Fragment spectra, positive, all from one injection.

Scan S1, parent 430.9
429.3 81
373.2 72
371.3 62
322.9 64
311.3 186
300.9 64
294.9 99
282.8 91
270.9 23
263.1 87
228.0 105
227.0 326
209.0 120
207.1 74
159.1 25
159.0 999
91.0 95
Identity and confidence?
Reads as inorganic or metal-containing ion. (p = 0.80). RT 11.3 min.

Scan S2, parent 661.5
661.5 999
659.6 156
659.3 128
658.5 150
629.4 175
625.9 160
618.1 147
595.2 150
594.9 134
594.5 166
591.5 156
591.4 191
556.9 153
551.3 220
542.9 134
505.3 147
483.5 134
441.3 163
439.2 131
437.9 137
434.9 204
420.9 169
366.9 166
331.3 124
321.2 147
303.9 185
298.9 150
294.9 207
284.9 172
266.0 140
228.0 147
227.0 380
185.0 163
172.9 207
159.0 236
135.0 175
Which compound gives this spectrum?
Reads as inorganic or metal-containing ion. (p = 0.65). RT 11.4 min.

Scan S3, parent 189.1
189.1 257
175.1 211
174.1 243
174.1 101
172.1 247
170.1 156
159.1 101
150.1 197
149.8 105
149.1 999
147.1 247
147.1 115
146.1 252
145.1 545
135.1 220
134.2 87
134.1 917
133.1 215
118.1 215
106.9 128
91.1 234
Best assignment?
Ion formula C12H17N2+; adduct and structure open. A better scan would help confirm this. RT 11.5 min.

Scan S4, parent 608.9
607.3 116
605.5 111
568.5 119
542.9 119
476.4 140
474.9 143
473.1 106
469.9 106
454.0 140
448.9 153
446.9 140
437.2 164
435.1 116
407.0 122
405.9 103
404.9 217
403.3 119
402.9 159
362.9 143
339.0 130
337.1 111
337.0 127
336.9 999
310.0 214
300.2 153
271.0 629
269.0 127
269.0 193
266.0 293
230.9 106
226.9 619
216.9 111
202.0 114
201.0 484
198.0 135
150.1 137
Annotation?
Reads as inorganic or metal-containing ion. (p = 0.65). RT 11.6 min.

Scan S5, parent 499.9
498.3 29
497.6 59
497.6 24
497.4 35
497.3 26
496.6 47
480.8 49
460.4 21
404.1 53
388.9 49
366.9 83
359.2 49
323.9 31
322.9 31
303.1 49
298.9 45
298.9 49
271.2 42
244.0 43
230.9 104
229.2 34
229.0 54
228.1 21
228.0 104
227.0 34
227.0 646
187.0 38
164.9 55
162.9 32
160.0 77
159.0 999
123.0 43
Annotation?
Reads as inorganic or metal-containing ion. (p = 0.65). RT 11.6 min.

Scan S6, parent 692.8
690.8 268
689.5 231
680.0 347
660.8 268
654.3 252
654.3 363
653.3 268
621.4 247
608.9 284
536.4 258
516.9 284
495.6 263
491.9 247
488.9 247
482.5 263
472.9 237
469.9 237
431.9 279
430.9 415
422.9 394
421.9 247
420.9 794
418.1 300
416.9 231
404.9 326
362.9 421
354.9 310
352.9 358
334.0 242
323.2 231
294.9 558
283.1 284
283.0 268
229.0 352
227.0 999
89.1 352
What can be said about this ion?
Reads as inorganic or metal-containing ion. (p = 0.65). RT 11.6 min.

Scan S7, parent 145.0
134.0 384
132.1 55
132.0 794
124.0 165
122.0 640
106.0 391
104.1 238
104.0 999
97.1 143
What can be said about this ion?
Reads as inorganic or metal-containing ion. (p = 0.80). RT 11.6 min.

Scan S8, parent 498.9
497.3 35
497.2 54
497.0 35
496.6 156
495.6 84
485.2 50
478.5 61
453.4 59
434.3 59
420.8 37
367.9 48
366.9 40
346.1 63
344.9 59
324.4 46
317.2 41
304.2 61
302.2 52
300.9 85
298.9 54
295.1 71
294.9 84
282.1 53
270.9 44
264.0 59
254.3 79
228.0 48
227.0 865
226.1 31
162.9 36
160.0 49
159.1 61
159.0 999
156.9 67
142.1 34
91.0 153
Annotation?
Reads as inorganic or metal-containing ion. A better scan would help confirm this. (p = 0.78). RT 11.6 min.

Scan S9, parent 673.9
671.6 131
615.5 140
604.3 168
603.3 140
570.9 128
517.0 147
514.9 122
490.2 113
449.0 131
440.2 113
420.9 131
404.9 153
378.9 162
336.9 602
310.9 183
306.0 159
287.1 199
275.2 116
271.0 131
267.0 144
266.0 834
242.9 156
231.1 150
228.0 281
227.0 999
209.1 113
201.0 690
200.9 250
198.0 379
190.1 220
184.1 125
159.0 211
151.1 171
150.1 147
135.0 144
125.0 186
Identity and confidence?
Reads as inorganic or metal-containing ion. (p = 0.65). RT 11.7 min.

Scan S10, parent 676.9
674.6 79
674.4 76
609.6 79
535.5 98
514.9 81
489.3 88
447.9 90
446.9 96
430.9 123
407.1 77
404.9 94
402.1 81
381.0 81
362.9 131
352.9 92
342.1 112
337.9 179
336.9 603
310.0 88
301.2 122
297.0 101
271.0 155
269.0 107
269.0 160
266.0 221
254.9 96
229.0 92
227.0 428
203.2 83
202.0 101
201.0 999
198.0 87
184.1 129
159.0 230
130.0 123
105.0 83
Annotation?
Reads as inorganic or metal-containing ion. (p = 0.65). RT 11.7 min.

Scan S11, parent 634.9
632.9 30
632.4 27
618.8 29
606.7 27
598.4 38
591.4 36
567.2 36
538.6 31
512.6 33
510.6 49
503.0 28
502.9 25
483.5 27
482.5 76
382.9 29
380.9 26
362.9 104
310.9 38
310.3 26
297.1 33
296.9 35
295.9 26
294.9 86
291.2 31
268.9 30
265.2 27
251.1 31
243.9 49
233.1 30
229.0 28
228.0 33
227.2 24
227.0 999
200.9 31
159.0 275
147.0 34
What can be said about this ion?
Reads as inorganic or metal-containing ion. (p = 0.80). RT 11.7 min.

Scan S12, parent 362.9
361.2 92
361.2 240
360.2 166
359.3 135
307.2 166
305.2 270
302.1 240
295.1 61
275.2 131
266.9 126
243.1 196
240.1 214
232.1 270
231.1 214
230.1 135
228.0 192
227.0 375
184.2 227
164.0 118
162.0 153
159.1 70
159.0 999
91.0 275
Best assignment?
Reads as inorganic or metal-containing ion. A better scan would help confirm this. (p = 0.76). RT 11.7 min.

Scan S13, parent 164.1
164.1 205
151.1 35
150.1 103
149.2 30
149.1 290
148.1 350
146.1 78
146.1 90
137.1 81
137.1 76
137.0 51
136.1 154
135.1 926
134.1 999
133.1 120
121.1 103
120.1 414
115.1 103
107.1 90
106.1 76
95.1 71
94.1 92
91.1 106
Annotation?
Likely formula C11H17N ([M+H]+, ion C11H18N+). RT 12.0 min.

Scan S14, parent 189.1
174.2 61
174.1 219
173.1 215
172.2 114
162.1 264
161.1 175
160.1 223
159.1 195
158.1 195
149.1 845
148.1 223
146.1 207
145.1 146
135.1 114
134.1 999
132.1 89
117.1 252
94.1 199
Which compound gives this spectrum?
Ion formula C12H17N2+; adduct and structure open. A better scan would help confirm this. RT 12.1 min.

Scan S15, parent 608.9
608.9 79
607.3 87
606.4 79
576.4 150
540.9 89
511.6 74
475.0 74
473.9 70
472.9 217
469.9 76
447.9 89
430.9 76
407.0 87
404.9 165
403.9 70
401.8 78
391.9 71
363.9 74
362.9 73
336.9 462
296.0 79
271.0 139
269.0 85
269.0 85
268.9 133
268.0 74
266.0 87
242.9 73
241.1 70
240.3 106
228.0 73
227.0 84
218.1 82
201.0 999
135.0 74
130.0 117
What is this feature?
Reads as inorganic or metal-containing ion. (p = 0.65). RT 12.1 min.

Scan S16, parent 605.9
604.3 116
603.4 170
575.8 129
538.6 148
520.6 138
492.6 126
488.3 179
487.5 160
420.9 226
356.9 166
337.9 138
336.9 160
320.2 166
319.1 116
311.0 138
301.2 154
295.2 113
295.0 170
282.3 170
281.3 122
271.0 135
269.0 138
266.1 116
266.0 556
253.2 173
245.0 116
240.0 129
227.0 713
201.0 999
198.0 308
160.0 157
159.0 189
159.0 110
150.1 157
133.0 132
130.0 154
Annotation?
Reads as inorganic or metal-containing ion. (p = 0.65). RT 12.1 min.

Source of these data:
Organism or sample type: Homo sapiens
Mass spectrometer: maXis
Study design: Longitudinal sputum samples from cystic fibrosis patients were profiled by untargeted LC-MS/MS to see how the sputum metabolome changes through pulmonary exacerbation, treatment and stable periods. The design also examines patient-to-patient variation, including one patient followed over several exacerbations.
Extract: ethyl acetate then methanol
Material: sputum
Clinical group: cystic fibrosis
Method: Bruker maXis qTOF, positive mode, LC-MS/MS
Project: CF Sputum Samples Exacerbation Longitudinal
